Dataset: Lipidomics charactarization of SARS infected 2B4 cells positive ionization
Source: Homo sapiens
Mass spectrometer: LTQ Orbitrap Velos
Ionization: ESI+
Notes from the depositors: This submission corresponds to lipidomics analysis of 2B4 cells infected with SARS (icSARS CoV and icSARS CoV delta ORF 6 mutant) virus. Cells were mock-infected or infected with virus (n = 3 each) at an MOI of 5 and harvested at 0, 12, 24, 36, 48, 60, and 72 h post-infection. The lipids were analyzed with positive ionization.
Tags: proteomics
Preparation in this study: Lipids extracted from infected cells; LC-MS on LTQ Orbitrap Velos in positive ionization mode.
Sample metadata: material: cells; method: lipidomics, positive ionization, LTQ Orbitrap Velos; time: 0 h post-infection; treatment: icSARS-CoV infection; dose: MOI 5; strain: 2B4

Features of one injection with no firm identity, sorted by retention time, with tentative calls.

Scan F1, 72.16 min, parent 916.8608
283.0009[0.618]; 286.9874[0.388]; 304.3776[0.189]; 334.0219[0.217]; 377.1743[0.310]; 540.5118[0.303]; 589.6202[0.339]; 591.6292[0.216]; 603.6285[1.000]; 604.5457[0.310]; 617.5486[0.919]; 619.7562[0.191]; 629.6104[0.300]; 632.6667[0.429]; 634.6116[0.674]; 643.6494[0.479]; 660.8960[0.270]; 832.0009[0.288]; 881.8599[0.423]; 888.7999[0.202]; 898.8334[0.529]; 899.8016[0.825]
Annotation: Tentative composition C59H114NO5+. A better scan would help confirm this.

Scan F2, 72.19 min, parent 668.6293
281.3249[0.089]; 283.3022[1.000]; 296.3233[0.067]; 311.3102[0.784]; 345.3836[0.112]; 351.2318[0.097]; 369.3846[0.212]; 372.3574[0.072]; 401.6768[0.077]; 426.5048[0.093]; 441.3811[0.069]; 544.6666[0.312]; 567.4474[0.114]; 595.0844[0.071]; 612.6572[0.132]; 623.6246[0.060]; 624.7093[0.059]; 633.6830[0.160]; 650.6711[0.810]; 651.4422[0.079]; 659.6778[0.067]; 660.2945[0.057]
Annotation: Tentative composition C45H82NO2+. A better scan would help confirm this. Much of the strong signal is not assigned to this ion.

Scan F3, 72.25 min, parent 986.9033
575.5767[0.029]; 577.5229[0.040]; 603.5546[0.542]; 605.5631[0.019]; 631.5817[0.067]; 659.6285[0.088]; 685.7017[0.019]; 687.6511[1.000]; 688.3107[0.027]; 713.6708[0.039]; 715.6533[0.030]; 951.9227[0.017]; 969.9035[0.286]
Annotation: The ion is C63H120NO6+. Likely class: Glycerolipids. A better scan would help confirm this. Estimated probability 0.98.
Annotated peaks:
969.9035 C63H119NO5+•
687.6511 C45H85NO3+•
659.6285 C44H83O3+
631.5817 C38H79O6+

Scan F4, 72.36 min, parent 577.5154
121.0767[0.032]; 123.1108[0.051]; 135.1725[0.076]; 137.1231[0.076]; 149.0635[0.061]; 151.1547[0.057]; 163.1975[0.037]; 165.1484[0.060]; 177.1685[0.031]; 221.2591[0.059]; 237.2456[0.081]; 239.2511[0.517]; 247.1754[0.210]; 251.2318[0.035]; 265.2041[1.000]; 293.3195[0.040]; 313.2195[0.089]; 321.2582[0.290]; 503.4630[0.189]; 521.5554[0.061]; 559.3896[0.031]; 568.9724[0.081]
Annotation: The ion is C37H69O4+. A better scan would help confirm this.

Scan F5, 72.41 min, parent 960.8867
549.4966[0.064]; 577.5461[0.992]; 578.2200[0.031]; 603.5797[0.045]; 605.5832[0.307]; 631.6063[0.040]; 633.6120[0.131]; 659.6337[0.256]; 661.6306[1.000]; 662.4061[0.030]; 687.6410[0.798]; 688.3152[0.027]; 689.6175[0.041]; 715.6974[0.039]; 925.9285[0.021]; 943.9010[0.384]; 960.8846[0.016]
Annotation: Tentative composition C61H118NO6+. A better scan would help confirm this.

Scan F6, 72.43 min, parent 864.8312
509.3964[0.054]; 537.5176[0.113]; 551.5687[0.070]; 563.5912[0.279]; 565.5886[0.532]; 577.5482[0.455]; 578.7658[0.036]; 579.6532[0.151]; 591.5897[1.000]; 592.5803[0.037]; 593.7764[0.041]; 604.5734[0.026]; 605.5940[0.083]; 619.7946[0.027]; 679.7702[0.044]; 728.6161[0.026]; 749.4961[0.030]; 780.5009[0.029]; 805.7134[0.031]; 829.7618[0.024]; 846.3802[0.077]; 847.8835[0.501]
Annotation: Tentative composition C55H110NO5+. Estimated probability 0.84.
Annotated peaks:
565.5886 C38H77O2+
537.5176 C35H69O3+

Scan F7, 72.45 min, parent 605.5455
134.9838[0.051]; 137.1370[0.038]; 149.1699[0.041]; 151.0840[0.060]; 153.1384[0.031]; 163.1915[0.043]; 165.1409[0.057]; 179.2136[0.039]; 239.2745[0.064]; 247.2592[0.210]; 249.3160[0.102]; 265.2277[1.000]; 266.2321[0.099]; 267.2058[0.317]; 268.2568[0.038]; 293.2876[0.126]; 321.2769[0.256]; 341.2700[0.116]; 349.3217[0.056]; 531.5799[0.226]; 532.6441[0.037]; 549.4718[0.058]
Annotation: The ion is C39H73O4+. A better scan would help confirm this.

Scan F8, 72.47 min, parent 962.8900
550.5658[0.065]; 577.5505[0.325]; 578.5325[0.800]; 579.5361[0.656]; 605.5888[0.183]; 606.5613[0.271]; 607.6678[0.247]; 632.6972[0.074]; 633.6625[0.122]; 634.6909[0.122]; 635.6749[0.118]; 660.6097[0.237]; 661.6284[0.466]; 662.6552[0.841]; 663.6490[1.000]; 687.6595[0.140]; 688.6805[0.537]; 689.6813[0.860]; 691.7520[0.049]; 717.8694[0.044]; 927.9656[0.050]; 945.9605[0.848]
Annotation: Tentative composition C61H118NO6+. The selected precursor is its M+2 isotope peak.

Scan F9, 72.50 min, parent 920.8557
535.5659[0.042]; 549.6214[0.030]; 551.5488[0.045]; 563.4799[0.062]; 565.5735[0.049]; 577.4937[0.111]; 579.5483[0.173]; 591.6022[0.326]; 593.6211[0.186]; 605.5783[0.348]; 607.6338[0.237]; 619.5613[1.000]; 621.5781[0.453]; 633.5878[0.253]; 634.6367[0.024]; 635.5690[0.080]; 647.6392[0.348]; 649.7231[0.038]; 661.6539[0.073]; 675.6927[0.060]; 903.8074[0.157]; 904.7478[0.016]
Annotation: C58H114NO6+; most likely C58H110O6 as [M+NH4]+. No structure assigned. Likely class: Glycerolipids. Estimated probability 0.95.
Annotated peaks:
621.5781 C40H77O4+
619.5613 C40H75O4+
607.6338 C41H83O2+
593.6211 C40H81O2+
591.6022 C40H79O2+

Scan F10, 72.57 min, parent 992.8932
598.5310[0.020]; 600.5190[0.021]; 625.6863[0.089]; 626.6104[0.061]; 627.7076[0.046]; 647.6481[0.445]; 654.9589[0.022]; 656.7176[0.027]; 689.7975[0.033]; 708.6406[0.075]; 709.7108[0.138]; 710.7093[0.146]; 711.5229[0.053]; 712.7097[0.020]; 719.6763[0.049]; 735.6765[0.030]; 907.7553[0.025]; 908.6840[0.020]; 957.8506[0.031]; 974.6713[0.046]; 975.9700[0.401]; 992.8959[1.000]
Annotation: Tentative composition C65H118NO5+. Another ion of the same compound would help confirm this.

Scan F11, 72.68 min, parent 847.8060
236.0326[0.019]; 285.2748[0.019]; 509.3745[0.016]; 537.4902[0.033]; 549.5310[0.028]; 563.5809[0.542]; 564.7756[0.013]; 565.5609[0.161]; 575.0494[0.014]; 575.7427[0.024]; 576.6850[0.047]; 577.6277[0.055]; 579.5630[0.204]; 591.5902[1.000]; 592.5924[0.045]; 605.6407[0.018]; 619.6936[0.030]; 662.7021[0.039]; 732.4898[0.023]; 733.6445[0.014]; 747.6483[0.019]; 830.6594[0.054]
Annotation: Tentative composition C55H107O5+. A better scan would help confirm this.

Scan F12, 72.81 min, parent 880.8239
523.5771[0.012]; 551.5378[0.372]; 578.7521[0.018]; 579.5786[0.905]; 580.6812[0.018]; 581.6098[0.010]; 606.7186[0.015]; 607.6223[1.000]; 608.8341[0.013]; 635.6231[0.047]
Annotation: The ion is C55H110NO6+. Likely class: Glycerolipids. A better scan would help confirm this. Estimated probability 0.96.
Annotated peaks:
551.5378 C36H71O3+

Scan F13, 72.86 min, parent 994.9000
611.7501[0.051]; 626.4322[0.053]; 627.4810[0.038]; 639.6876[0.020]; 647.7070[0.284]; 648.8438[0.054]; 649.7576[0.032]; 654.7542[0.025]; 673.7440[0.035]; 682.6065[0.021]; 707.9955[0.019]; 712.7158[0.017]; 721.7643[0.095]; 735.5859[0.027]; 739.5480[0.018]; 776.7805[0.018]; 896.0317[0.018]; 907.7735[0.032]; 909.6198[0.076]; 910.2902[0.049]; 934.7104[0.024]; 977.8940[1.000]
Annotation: Tentative composition C65H118NO5+. The selected precursor is its M+2 isotope peak.

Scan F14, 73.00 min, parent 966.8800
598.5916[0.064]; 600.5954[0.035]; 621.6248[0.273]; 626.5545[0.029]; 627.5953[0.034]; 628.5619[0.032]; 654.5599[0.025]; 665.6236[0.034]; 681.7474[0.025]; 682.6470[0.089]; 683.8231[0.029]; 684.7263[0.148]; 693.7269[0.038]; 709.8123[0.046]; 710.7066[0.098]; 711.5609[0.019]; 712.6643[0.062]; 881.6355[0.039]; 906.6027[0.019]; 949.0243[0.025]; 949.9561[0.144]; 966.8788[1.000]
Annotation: Tentative composition C61H117NNaO5+. Another ion of the same compound would help confirm this. Estimated probability 0.62.
Annotated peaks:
966.8788 C61H117NNaO5+ (precursor)
710.7066 C47H93NNaO+
682.6470 C46H84NO2+
598.5916 C41H76NO+

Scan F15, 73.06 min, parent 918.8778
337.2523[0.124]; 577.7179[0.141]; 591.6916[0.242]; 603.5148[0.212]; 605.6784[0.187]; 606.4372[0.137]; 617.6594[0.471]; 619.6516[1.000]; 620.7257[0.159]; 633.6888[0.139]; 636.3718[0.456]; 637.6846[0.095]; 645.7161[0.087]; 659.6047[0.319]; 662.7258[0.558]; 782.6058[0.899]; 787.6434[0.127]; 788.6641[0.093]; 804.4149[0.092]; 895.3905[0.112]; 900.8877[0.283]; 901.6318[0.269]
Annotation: Tentative composition C59H116NO5+. A better scan would help confirm this.

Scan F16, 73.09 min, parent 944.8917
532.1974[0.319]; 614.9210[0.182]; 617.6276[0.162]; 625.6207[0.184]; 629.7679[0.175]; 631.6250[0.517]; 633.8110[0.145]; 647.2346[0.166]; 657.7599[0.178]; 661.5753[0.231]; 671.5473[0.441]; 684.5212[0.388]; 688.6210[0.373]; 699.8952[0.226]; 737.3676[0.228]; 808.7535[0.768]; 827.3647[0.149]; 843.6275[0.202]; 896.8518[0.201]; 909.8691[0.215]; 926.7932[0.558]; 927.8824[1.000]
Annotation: Tentative composition C61H118NO5+. A better scan would help confirm this.

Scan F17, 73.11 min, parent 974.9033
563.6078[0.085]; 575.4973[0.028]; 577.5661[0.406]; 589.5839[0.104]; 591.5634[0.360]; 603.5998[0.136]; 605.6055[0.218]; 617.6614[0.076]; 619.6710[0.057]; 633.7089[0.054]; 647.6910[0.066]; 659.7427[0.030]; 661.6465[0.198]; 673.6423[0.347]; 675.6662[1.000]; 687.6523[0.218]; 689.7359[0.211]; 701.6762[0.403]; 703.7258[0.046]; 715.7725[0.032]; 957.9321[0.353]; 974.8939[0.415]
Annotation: Tentative composition C62H120NO6+.

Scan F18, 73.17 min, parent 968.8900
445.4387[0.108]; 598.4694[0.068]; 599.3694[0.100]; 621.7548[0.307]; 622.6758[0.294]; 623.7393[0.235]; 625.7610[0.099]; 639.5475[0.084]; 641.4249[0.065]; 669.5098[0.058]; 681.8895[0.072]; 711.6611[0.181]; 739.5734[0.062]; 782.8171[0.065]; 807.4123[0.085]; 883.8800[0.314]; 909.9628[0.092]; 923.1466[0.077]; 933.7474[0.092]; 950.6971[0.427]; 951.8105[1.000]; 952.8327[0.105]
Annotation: Tentative composition C63H118NO5+. A better scan would help confirm this.

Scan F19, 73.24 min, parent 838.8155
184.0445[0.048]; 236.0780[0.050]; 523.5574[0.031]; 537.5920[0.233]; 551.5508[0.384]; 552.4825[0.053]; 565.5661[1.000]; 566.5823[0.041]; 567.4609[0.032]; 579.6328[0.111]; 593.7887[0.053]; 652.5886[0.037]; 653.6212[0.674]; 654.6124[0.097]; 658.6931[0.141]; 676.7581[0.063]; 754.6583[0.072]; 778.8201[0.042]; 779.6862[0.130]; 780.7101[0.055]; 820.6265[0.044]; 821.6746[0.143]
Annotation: Tentative composition C53H108NO5+. A better scan would help confirm this.

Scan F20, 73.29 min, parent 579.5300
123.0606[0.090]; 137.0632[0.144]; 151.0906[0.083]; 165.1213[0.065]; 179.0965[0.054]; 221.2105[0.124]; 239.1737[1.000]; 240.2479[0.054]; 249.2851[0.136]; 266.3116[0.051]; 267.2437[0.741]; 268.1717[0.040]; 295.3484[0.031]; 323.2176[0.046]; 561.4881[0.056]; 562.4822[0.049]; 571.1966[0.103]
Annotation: The ion is C37H71O4+. A better scan would help confirm this.

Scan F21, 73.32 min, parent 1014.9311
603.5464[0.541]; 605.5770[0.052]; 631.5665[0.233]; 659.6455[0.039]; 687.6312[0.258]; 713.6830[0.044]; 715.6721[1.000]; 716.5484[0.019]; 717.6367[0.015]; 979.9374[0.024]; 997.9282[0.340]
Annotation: Tentative composition C65H124NO6+. A better scan would help confirm this.

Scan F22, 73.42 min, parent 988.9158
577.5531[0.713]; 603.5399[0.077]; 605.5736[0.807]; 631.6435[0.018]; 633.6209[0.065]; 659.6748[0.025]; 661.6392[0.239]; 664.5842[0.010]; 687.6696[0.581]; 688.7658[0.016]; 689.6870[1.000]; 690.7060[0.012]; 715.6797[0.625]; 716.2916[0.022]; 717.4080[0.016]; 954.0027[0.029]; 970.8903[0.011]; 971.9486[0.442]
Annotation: Tentative composition C63H122NO6+. A better scan would help confirm this.
